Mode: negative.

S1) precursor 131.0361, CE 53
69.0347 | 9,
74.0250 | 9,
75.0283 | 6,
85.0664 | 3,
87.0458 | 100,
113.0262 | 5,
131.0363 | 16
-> Tentative composition C6H3N4-. This spectrum alone may not be enough to confirm it. Elutes at 1.6 min.

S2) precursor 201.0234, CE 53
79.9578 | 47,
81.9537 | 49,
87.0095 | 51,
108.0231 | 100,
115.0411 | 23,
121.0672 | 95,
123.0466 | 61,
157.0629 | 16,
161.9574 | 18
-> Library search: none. No formula scored well. Precursor loses SO3 to 121.0672. Elutes at 1.6 min.

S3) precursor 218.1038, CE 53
59.0134 | 9 [C2H3O2- acetate or sugar cross-ring ion],
70.0798 | 6,
71.0141 | 13 [C3H3O2-],
71.0504 | 76 [C4H7O-],
72.0174 | 8,
72.0537 | 52,
88.0412 | 100 [C3H6NO2-],
89.0393 | 11 [C7H5-],
89.0444 | 59,
99.0458 | 12 [C5H7O2-],
100.0496 | 16,
146.0833 | 31 [C6H12NO3- (C3H4O2 lost)],
147.0871 | 79
-> Likely pantothenic acid, CC(C)(CO)C(O)C(=O)NCCC(=O)O (C9H17NO5, [M-H]-). Class: Organooxygen compounds. Elutes at 1.8 min.
Possible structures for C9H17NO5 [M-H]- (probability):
- 72% pantothenic acid, CC(C)(CO)C(O)C(=O)NCCC(=O)O
- 6% CC(C)(CO)C(O)C(=O)OCCC(N)=O
- 3% 3-[(2,5-dihydroxy-4-methylpentanoyl)amino]propanoic acid, CC(CO)CC(O)C(=O)NCCC(=O)O
- 19% none of these

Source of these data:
Species: Rattus norvegicus
Instrument: Thermo Q Exactive Orbitrap
Time: 3 weeks treatment
Treatment: vehicle (saline)
Material: serum
Health: control (group housed)
Sample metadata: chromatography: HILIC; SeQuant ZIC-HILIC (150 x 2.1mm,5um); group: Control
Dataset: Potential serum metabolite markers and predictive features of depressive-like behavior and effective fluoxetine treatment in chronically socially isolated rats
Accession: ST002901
